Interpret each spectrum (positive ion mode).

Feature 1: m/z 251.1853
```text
m/z 80.948 I 4
m/z 104.107 I 26
m/z 117.091 I 100 = C6H13O2+
m/z 118.094 I 9
m/z 126.075 I 4
m/z 132.102 I 5
m/z 134.032 I 3
m/z 175.133 I 11 = C9H19O3+
m/z 191.070 I 24
m/z 193.083 I 5
m/z 251.185 I 15 = C12H27O5+ (precursor)
```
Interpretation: C12H27O5+; most likely C12H26O5 as [M+H]+. No structure assigned. Likely class: Organooxygen compounds. It comes off at 1.2 min.
Chance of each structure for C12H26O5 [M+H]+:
- Tetrapropylene glycol, CC(O)COC(C)COC(C)COC(C)CO 18%
- CC(O)COCC(C)OC(C)COCC(C)O 10%
- 3-[3-[3-(3-hydroxypropoxy)propoxy]propoxy]propan-1-ol, OCCCOCCCOCCCOCCCO 3%
- none of these 69%

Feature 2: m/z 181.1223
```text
m/z 79.054 I 1 = C6H7+
m/z 81.070 I 3 = C6H9+
m/z 93.070 I 4 = C7H9+
m/z 95.086 I 6 = C7H11+
m/z 97.065 I 1 = C6H9O+
m/z 97.991 I 13
m/z 105.033 I 1
m/z 107.086 I 8 = C8H11+
m/z 111.969 I 8
m/z 112.967 I 3
m/z 116.002 I 6
m/z 116.972 I 4
m/z 121.065 I 8 = C8H9O+
m/z 121.101 I 7 = C9H13+
m/z 123.081 I 5 = C8H11O+
m/z 125.060 I 1 = C7H9O2+
m/z 129.979 I 3
m/z 135.117 I 20 = C10H15+
m/z 136.121 I 1
m/z 138.102 I 1
m/z 139.075 I 4 = C8H11O2+
m/z 139.988 I 3
m/z 140.068 I 10
m/z 145.101 I 4 = C11H13+
m/z 163.112 I 18 = C11H15O+
m/z 164.082 I 2
m/z 164.116 I 2
m/z 181.122 I 100 = C11H17O2+ (precursor)
```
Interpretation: [M+H]+ of C11H16O2; a weak lead is Dihydroactinidiolide, CC1(C)CCCC2(C)OC(=O)C=C12 or something close to it. It comes off at 1.8 min.
Chance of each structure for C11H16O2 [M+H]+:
- Dihydroactinidiolide, CC1(C)CCCC2(C)OC(=O)C=C12 21%
- none of these 79%

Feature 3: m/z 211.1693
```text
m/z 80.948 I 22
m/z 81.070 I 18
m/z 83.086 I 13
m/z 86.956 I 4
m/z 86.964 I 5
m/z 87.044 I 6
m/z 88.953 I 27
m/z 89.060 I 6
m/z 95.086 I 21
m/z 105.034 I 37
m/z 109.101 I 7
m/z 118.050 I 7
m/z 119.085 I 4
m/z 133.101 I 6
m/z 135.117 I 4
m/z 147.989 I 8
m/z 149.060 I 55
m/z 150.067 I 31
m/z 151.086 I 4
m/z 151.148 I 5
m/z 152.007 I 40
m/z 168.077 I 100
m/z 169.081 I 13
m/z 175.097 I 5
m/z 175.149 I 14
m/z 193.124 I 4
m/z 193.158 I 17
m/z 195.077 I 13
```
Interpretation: Best ion formula, uncertain: C13H23O2+. Some main peaks are unassigned, so the spectrum may be mixed. It comes off at 1.8 min.

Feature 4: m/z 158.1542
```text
m/z 90.977 I 1
m/z 102.091 I 35 = C5H12NO+
m/z 103.095 I 2
m/z 116.107 I 1
m/z 125.002 I 1
m/z 128.951 I 1
m/z 135.945 I 1
m/z 158.154 I 100 = C9H20NO+ (precursor)
```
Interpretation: C9H20NO+; most likely C9H19NO as [M+H]+. No structure assigned. This scan alone may not settle the call. It comes off at 1.8 min.

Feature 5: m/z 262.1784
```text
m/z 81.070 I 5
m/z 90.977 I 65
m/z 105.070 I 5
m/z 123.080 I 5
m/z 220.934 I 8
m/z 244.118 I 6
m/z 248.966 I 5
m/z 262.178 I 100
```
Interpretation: Low-mass fragments fit 81.070 C6H9+. It comes off at 1.8 min.

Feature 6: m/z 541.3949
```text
m/z 115.075 I 7 = C6H11O2+
m/z 117.091 I 100 = C6H13O2+
m/z 118.094 I 4
m/z 175.133 I 31 = C9H19O3+
m/z 233.173 I 4 = C12H25O4+
m/z 388.292 I 4
m/z 447.347 I 17
m/z 455.162 I 7
```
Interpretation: Tentatively PPG (9), CC(O)COC(C)COC(C)COC(C)COC(C)COC(C)COC(C)COC(C)COC(C)CO (C27H56O10, [M+H]+). Likely class: Organooxygen compounds. It comes off at 1.8 min.
Chance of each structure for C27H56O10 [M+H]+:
- PPG (9), CC(O)COC(C)COC(C)COC(C)COC(C)COC(C)COC(C)COC(C)COC(C)CO 66%
- none of these 34%

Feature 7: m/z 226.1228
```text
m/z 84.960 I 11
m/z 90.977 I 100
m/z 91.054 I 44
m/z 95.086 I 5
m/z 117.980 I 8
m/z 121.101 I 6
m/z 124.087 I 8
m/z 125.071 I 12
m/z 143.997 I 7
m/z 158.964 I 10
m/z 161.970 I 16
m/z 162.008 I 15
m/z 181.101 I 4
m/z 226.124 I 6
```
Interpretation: Best ion formula, uncertain: C15H16NO+. Some main peaks are unassigned, so the spectrum may be mixed. It comes off at 1.9 min.

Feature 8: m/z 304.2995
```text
m/z 84.960 I 1
m/z 90.977 I 13
m/z 91.054 I 36 = C7H7+
m/z 92.058 I 2
m/z 113.059 I 4
m/z 180.102 I 2
m/z 212.237 I 25 = C14H30N+
m/z 213.240 I 4
m/z 304.299 I 100 = C21H38N+ (precursor)
```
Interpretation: [M]+ of C21H38N; probably Benzododecinium, CCCCCCCCCCCC[N+](C)(C)Cc1ccccc1 or a near isomer. Likely class: Benzene and substituted derivatives. This scan alone may not settle the call. It comes off at 2.0 min.
Chance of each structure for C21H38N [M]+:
- Benzododecinium, CCCCCCCCCCCC[N+](C)(C)Cc1ccccc1 88%
- none of these 12%

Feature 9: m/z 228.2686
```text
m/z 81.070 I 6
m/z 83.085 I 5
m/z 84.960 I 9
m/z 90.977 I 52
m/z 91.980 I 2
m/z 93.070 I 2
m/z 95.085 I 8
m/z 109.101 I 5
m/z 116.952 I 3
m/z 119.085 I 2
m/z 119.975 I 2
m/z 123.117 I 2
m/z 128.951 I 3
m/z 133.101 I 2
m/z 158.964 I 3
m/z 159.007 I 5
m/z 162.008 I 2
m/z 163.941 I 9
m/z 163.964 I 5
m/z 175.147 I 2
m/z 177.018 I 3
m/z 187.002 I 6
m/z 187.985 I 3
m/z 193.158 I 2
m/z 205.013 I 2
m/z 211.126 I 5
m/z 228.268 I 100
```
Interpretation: Best ion formula, uncertain: C15H34N+. The call may need more than this one scan. It comes off at 2.0 min.

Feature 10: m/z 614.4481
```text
m/z 97.065 I 33 = C6H9O+
m/z 115.075 I 100 = C6H11O2+
m/z 117.091 I 67 = C6H13O2+
m/z 132.087 I 6
m/z 175.133 I 34 = C9H19O3+
m/z 203.940 I 5
m/z 288.847 I 6
m/z 431.998 I 6
m/z 533.796 I 7
```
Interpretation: Best ion formula, uncertain: C30H64NO11+. It comes off at 2.0 min.

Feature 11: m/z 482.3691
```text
m/z 80.948 I 5
m/z 81.070 I 6 = C6H9+
m/z 87.044 I 7 = C4H7O2+
m/z 90.977 I 5
m/z 99.080 I 24 = C6H11O+
m/z 101.096 I 7 = C6H13O+
m/z 115.075 I 27 = C6H11O2+
m/z 117.091 I 23 = C6H13O2+
m/z 155.010 I 5
m/z 157.122 I 100 = C9H17O2+
m/z 175.132 I 10 = C9H19O3+
m/z 181.921 I 5
m/z 388.064 I 6
```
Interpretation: C24H52NO8+; most likely C24H48O8 as [M+NH4]+. No structure assigned. Likely class: Organooxygen compounds. It comes off at 2.1 min.
Chance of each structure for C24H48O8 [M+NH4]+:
- C=CCOCC(C)OCC(C)OCC(C)OCC(C)OCC(C)OCC(C)OCC(C)O (in silico) 18%
- C=CCOC(C)COC(C)COC(C)COC(C)COC(C)COC(C)COC(C)CO (in silico) 3%
- none of these 79%

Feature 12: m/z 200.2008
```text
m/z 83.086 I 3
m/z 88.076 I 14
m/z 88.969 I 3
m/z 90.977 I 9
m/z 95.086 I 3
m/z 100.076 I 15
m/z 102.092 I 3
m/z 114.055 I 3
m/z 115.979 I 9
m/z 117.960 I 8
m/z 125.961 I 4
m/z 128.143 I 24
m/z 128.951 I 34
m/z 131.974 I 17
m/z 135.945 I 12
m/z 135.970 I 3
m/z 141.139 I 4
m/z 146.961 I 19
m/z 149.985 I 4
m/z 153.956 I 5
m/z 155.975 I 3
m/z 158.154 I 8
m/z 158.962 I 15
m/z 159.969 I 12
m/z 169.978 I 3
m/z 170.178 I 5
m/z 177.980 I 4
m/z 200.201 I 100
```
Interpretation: C12H26NO+; most likely C12H25NO as [M+H]+. No structure assigned. It comes off at 2.2 min.

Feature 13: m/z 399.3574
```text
m/z 85.101 I 5 = C6H13+
m/z 89.060 I 15
m/z 101.060 I 9 = C5H9O2+
m/z 111.044 I 10 = C6H7O2+
m/z 129.055 I 10 = C6H9O3+
m/z 133.086 I 4
m/z 147.065 I 6
m/z 199.073 I 4
m/z 296.294 I 100 = C19H38NO+
m/z 297.299 I 23
m/z 311.295 I 8 = C20H39O2+
m/z 357.148 I 10
m/z 358.150 I 3
m/z 380.316 I 10
m/z 381.313 I 5
```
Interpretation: [M+H]+ of C23H46N2O3; a weak lead is pendecamaine, CCCCCCCCCCCCCCCC(=O)NCCC[N+](C)(C)CC(=O)[O-] or something close to it. Likely class: Carboxylic acids and derivatives. It comes off at 2.2 min.
Chance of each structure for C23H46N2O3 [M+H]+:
- pendecamaine, CCCCCCCCCCCCCCCC(=O)NCCC[N+](C)(C)CC(=O)[O-] 47%
- none of these 53%

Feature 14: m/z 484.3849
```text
m/z 83.086 I 9 = C6H11+
m/z 85.101 I 40 = C6H13+
m/z 87.044 I 4 = C4H7O2+
m/z 89.060 I 100 = C4H9O2+
m/z 117.091 I 5 = C6H13O2+
m/z 133.086 I 76 = C6H13O3+
m/z 134.089 I 4
m/z 141.164 I 4 = C10H21+
m/z 177.112 I 25 = C8H17O4+
m/z 229.217 I 4
m/z 273.242 I 4
m/z 283.175 I 4
m/z 327.201 I 14 = C14H31O8+
m/z 467.357 I 25 = C24H51O8+
m/z 468.359 I 3
```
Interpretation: [M+NH4]+ of C24H50O8; a weak lead is CCCCCCCCCCOCCOCCOCCOCCOCCOCCOCCO or something close to it. Likely class: Organooxygen compounds. It comes off at 2.2 min.
Chance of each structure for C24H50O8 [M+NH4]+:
- CCCCCCCCCCOCCOCCOCCOCCOCCOCCOCCO 38%
- none of these 62%

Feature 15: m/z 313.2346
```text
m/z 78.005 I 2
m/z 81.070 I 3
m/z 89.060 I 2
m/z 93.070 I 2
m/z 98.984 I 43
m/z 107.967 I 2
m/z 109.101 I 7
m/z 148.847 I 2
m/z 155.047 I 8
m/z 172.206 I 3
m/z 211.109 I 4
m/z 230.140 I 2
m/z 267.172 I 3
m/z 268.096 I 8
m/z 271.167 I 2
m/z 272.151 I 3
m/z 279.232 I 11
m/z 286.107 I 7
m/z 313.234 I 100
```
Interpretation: Composition C16H34NaO4+; not identified further. This ion alone may not settle the call. It comes off at 2.2 min.

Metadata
MS platform: Q Exactive
Run type: blank
Method: C18 UHPLC, Q Exactive, positive mode
Title: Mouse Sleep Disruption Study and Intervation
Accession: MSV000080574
